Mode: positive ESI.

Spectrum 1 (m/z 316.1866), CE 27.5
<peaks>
mz=60.0453 int=14.1 C2H6NO+
mz=69.0342 int=11.6 C4H5O+
mz=69.0706 int=6.0 C5H9+
mz=70.0659 int=36.9 C4H8N+
mz=72.0816 int=33.1 C4H10N+
mz=84.0451 int=5.1 C4H6NO+
mz=84.0815 int=8.4 C5H10N+
mz=86.0970 int=100.0 C5H12N+
mz=87.0558 int=7.5 C3H7N2O+
mz=108.0811 int=8.4 C7H10N+
mz=110.0716 int=10.8 C5H8N3+
mz=116.0709 int=64.4 C5H10NO2+
mz=123.0442 int=16.4 C7H7O2+ loss of C7H19N3O3
mz=128.1072 int=5.2 C7H14NO+ loss of C7H12N2O4
mz=147.0441 int=5.9 C9H7O2+ loss of C5H19N3O3
mz=154.0862 int=25.0 C8H12NO2+ loss of C6H14N2O3
mz=156.0768 int=5.6 C6H10N3O2+ loss of C8H16O3
mz=165.0547 int=33.0 C9H9O3+ loss of C5H17N3O2
mz=171.1492 int=8.5 C9H19N2O+ loss of C5H7NO4
mz=173.1286 int=33.3 C8H17N2O2+ loss of C6H9NO3
mz=199.1807 int=11.9 C11H23N2O+ loss of C3H3NO4
mz=201.1244 int=5.4 C9H17N2O3+ loss of C5H9NO2
</peaks>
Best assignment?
Tentatively Ser-Leu-Pro, CC(C)CC(NC(=O)C(N)CO)C(=O)N1CCCC1C(=O)O or a related isomer (C14H25N3O5, [M+H]+). Likely class: Carboxylic acids and derivatives. Confidence 0.52.
Structure candidates for C14H25N3O5 [M+H]+, most likely first: Ser-Ile-Pro, CCC(C)C(NC(=O)C(N)CO)C(=O)N1CCCC1C(=O)O: 0.17 | Ser-Leu-Pro, CC(C)CC(NC(=O)C(N)CO)C(=O)N1CCCC1C(=O)O: 0.05 | Ile-Ser-Pro, CCC(C)C(N)C(=O)NC(CO)C(=O)N1CCCC1C(=O)O: 0.05 | something else: 0.73

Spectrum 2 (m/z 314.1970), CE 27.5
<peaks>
mz=67.0550 int=6.1 C5H7+
mz=81.0705 int=6.5 C6H9+
mz=95.0860 int=7.9 C7H11+
mz=109.1014 int=3.4
mz=136.0618 int=100.0 C5H6N5+ loss of C12H18O
mz=137.0458 int=3.2
mz=179.1431 int=6.1 C12H19O+ loss of C5H5N5
mz=314.1971 int=22.8 C17H24N5O+ precursor
</peaks>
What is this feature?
Best ion formula, uncertain: C17H24N5O+. Likely class: Imidazopyrimidines. Confidence 0.68.

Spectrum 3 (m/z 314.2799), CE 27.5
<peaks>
mz=57.0707 int=22.5 C4H9+
mz=58.0660 int=3.5
mz=72.0815 int=3.2
mz=109.1013 int=3.1
mz=114.0916 int=8.4 C6H12NO+
mz=127.1119 int=21.0 C8H15O+ loss of C9H21N3O
mz=184.1696 int=100.0 C11H22NO+ loss of C6H14N2O
mz=198.1124 int=10.6
mz=216.1230 int=8.4
mz=314.2799 int=68.0 C17H36N3O2+ precursor
</peaks>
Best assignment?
Likely formula C17H35N3O2 ([M+H]+, ion C17H36N3O2+). Likely class: Carboxylic acids and derivatives. Confidence 0.82.

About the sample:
Organism listed for the study: Sesbania cannabina
MS platform: Q Exactive
Dataset: Reference metabolome of Sesbania cannabina, several tissues, redundant spectra removed
